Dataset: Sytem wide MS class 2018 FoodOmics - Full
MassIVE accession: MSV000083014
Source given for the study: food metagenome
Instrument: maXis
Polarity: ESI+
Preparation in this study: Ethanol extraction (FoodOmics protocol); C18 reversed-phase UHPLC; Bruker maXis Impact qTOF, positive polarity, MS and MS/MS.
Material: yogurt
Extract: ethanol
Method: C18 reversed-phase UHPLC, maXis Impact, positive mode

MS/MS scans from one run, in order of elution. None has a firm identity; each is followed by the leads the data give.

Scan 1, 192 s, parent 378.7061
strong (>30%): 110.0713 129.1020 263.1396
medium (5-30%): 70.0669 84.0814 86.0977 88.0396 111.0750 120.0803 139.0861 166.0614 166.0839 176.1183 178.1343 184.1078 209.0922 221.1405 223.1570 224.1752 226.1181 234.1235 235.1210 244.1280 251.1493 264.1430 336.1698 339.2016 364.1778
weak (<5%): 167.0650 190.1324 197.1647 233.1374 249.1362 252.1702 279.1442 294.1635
Low-mass fragments fit 129.1020 C6H13N2O+, 120.0803 C8H10N+, 110.0713 C5H8N3+, 88.0396 C3H6NO2+, 84.0814 C5H10N+.

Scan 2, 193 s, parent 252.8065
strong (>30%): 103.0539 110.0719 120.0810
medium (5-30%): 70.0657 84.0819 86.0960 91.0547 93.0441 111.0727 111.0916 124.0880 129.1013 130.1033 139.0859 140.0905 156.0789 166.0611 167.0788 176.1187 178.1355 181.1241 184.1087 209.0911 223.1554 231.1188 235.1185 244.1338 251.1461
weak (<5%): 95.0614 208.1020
Unknown.

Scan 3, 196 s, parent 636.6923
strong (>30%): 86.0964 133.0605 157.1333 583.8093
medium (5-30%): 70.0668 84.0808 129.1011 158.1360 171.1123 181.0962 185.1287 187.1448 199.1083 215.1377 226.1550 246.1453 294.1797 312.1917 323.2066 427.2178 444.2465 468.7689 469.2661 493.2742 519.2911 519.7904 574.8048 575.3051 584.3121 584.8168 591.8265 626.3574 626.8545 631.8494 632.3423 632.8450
Low-mass fragments fit 157.1333 C8H17N2O+, 86.0964 C5H12N+, 84.0808 C5H10N+.

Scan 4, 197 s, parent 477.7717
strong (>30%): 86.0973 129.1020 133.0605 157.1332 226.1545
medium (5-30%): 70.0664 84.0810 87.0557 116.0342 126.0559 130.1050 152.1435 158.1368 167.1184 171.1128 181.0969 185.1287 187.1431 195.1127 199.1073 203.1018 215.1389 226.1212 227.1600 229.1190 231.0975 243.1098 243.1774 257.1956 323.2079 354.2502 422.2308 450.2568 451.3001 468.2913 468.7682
Low-mass fragments fit 171.1128 C8H15N2O2+, 167.1184 C9H15N2O+, 157.1332 C8H17N2O+, 152.1435 C10H18N+, 129.1020 C6H13N2O+, 116.0342 C4H6NO3+, 87.0557 C3H7N2O+, 84.0810 C5H10N+.

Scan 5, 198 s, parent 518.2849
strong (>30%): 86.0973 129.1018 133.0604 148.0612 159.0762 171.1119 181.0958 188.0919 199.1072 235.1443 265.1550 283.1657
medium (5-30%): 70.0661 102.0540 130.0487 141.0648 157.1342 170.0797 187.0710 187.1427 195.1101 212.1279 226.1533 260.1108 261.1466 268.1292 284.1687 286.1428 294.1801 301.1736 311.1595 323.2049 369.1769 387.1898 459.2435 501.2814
Low-mass fragments fit 159.0762 C6H11N2O3+, 157.1342 C8H17N2O+.

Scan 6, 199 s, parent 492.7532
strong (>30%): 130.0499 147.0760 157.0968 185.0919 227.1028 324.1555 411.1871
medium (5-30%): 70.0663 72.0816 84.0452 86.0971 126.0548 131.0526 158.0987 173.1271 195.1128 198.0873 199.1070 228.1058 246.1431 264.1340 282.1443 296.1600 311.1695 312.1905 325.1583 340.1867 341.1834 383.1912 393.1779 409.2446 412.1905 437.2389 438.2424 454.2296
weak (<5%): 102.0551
Low-mass fragments fit 147.0760 C5H11N2O3+, 130.0499 C5H8NO3+, 126.0548 C6H8NO2+.

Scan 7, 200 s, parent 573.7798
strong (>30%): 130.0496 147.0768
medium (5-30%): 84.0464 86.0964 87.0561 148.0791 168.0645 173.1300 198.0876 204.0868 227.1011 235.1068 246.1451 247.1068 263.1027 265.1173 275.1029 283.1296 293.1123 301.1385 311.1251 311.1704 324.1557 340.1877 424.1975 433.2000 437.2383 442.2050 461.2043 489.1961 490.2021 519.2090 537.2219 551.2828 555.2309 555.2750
Low-mass fragments fit 147.0768 C5H11N2O3+, 130.0496 C5H8NO3+, 86.0964 C5H12N+.

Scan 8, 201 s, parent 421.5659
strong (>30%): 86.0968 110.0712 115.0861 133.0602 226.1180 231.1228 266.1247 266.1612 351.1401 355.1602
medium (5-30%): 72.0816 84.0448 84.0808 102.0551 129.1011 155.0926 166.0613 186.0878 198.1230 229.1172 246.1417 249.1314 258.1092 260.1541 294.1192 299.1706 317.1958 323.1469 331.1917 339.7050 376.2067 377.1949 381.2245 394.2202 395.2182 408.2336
Low-mass fragments fit 155.0926 C6H11N4O+, 115.0861 C5H11N2O+, 110.0712 C5H8N3+, 102.0551 C4H8NO2+, 86.0968 C5H12N+, 84.0808 C5H10N+, 84.0448 C4H6NO+.

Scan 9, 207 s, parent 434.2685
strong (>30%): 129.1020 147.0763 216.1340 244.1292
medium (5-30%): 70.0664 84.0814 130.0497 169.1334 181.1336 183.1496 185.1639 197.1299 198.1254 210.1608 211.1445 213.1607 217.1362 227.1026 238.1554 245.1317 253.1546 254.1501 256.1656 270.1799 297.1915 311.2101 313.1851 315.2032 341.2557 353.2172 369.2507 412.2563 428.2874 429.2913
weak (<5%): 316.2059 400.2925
Low-mass fragments fit 169.1334 C9H17N2O+, 147.0763 C5H11N2O3+, 130.0497 C5H8NO3+, 129.1020 C6H13N2O+, 84.0814 C5H10N+.

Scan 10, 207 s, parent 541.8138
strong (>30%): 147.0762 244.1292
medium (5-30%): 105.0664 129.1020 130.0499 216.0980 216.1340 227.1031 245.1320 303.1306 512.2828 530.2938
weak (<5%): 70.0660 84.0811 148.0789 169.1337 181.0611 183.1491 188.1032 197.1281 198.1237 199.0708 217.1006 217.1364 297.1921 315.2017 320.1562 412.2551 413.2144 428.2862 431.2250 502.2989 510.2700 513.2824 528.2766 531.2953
Low-mass fragments fit 147.0762 C5H11N2O3+, 130.0499 C5H8NO3+, 129.1020 C6H13N2O+, 105.0664 C3H9N2O2+.

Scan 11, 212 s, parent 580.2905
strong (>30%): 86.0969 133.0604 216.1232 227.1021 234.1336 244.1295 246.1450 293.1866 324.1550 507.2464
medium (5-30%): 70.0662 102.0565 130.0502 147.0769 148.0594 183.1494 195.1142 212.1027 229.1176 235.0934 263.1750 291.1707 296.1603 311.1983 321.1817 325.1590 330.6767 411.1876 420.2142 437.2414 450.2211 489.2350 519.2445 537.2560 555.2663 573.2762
Low-mass fragments fit 147.0769 C5H11N2O3+, 130.0502 C5H8NO3+, 86.0969 C5H12N+.

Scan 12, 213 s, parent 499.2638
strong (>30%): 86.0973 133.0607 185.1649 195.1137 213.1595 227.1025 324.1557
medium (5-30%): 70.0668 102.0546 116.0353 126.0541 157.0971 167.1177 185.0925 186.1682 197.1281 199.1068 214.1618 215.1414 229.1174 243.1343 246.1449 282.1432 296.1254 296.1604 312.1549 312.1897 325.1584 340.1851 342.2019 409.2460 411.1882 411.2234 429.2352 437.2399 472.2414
Low-mass fragments fit 167.1177 C9H15N2O+, 157.0971 C7H13N2O2+, 102.0546 C4H8NO2+.

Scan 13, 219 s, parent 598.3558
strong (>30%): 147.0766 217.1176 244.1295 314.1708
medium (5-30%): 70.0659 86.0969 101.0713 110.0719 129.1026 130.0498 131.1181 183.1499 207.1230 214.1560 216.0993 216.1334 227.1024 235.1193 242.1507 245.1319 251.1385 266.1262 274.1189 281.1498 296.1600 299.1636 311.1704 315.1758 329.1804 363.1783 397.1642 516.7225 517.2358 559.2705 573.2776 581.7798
Best ion formula, uncertain: C27H48N7O8+. Confidence 0.67.
Peaks:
363.1783 C16H23N6O4+
314.1708 C14H24N3O5+
299.1636 C19H23O3+
296.1600 C14H22N3O4+
281.1498 C14H21N2O4+
274.1189 C14H16N3O3+
266.1262 C13H18N2O4+•
251.1385 C13H19N2O3+
244.1295 C10H18N3O4+
242.1507 C11H20N3O3+
235.1193 C11H15N4O2+
227.1024 C10H15N2O4+
217.1176 C9H17N2O4+
216.0993 C9H10N7+
207.1230 C9H19O5+
183.1499 C10H19N2O+
147.0766 C5H11N2O3+
131.1181 C6H15N2O+
130.0498 C5H8NO3+
129.1026 C6H13N2O+
110.0719 C5H8N3+
101.0713 C4H9N2O+
86.0969 C5H12N+
70.0659 C4H8N+

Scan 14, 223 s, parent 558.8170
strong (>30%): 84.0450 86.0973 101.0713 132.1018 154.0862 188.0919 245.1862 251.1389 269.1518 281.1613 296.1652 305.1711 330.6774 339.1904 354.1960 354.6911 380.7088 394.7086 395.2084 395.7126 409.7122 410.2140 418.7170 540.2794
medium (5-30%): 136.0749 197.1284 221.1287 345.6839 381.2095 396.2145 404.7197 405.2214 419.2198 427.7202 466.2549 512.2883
Low-mass fragments fit 154.0862 C8H12NO2+, 132.1018 C6H14NO2+, 101.0713 C4H9N2O+, 84.0450 C4H6NO+.

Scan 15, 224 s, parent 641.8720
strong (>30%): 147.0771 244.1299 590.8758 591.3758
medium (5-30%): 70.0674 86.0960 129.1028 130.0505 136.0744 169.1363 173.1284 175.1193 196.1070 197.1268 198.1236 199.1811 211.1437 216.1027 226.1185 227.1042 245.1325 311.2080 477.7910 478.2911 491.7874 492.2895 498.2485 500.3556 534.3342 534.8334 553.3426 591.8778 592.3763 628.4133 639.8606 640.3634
Low-mass fragments fit 173.1284 C8H17N2O2+, 147.0771 C5H11N2O3+, 130.0505 C5H8NO3+, 129.1028 C6H13N2O+, 86.0960 C5H12N+.
